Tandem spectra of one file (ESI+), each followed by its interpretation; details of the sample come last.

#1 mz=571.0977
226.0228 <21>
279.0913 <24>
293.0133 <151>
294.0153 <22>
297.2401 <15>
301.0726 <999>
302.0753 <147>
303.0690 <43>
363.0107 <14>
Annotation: Tentative formulas, best first: C27H24O12P+ (95% of fragment height). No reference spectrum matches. Retention 2.7 min.

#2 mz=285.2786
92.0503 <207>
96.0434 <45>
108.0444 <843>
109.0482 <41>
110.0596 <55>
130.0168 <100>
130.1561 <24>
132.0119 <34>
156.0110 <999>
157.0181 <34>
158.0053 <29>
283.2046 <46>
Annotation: Tentative composition C18H37O2+. Some main peaks are unassigned, so the spectrum may be mixed. Retention 3.0 min.

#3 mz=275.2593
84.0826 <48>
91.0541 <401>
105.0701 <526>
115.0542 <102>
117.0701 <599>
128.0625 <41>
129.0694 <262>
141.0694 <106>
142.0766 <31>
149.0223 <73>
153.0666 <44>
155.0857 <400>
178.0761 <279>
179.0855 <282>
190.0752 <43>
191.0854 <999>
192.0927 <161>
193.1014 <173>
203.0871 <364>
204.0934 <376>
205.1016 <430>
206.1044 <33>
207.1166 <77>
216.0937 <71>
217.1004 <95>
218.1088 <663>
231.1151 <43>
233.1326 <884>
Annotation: Formula: undetermined. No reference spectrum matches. Retention 4.7 min.

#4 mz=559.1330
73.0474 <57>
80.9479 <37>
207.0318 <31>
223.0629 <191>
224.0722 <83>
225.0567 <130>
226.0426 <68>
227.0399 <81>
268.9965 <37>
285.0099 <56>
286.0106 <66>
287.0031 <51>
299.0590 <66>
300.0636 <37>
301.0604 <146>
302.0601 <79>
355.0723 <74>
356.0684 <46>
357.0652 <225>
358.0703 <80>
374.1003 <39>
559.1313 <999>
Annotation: Likely siloxane background ion. This scan alone may not settle the call. Retention 8.5 min.

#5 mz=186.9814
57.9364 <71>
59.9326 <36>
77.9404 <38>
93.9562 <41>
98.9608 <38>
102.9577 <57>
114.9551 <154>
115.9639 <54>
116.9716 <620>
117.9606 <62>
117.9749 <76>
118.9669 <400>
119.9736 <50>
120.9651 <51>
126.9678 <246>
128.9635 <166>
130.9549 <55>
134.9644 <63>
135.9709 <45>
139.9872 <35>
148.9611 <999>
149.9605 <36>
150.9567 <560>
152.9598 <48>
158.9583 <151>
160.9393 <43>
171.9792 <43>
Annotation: Likely inorganic or metal-containing ion. Retention 11.0 min.

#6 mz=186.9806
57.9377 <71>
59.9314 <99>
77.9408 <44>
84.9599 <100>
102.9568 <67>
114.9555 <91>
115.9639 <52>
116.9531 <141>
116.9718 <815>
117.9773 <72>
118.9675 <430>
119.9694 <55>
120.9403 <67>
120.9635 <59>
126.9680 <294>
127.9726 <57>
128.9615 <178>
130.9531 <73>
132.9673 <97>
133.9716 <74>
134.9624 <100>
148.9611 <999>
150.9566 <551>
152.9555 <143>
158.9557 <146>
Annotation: Likely inorganic or metal-containing ion. Retention 11.5 min.

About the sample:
Acquired on: impact
This injection: run type: pooled QC; method: C18 RP-UHPLC, Bruker Maxis Impact, positive mode LC-MS/MS
